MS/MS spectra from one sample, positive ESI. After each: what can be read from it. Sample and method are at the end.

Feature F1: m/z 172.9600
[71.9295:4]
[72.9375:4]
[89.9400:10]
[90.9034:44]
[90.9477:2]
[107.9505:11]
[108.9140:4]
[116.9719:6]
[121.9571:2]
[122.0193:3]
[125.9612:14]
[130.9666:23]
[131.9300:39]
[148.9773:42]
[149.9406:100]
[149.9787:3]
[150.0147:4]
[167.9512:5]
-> Reads as inorganic or metal-containing ion. Retention time: 12.0 min.

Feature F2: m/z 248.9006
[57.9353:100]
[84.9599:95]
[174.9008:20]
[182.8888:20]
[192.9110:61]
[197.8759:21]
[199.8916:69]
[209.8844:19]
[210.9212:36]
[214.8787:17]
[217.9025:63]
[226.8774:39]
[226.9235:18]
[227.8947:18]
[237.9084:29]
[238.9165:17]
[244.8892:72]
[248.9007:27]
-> Reads as inorganic or metal-containing ion. Retention time: 12.0 min.

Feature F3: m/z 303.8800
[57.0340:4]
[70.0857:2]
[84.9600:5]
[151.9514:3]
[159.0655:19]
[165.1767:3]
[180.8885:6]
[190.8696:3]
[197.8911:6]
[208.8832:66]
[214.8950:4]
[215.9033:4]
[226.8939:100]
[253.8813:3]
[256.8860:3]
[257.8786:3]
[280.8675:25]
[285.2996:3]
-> Reads as inorganic or metal-containing ion. Retention time: 12.0 min.

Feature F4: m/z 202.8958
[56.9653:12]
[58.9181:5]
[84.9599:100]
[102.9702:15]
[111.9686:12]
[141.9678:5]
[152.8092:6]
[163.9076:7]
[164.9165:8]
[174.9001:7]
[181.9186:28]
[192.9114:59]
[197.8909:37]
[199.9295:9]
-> Reads as inorganic or metal-containing ion. Retention time: 12.0 min.

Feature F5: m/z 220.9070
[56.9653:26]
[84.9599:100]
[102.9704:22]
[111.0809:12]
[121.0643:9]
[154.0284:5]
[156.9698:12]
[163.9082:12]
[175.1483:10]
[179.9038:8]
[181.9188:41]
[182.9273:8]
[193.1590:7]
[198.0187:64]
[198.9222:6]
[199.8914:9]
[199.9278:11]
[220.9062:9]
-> Reads as inorganic or metal-containing ion. Retention time: 12.2 min.

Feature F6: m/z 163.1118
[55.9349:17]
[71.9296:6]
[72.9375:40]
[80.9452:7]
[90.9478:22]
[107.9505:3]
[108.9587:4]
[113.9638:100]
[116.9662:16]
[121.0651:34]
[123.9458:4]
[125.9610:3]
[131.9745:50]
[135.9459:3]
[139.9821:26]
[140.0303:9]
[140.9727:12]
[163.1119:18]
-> Reads as inorganic or metal-containing ion. Retention time: 12.2 min.

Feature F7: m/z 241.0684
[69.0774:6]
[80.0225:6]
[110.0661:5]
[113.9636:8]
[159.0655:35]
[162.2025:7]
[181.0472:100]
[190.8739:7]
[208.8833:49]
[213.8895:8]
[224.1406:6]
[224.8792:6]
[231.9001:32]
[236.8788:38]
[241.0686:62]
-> [M+Na]+ of C9H14O6; best candidate, uncertain: triacetin, CC(=O)OCC(COC(C)=O)OC(C)=O. Class: Glycerolipids. Retention time: 12.2 min.
Peak assignments: 241.0686: precursor | 181.0472: C7H10NaO4+ (loss of C2H4O2) | 159.0655: C7H11O4+ (loss of C2H3NaO2)
Ranked candidates for C9H14O6 [M+Na]+: triacetin, CC(=O)OCC(COC(C)=O)OC(C)=O (0.64) | not listed (0.36)

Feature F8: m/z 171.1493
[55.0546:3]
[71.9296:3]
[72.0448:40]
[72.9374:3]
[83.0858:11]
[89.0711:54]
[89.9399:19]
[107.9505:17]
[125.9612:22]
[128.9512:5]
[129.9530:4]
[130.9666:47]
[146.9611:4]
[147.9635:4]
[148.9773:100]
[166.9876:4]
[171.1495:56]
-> Ion formula probably C9H19N2O+. Much of the strong signal is not assigned to this ion. Retention time: 12.2 min.

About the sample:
Organism: Mus musculus
Mass spectrometer: Q Exactive
Study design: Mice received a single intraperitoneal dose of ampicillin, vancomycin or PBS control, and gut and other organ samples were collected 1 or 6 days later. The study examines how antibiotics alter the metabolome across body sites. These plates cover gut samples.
Extract: methanol-water (1:1)
Material: caecum
Method: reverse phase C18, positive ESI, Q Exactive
Study: ABX 3D Mouse Plates 1-16
Tags: 3DMouse
Repository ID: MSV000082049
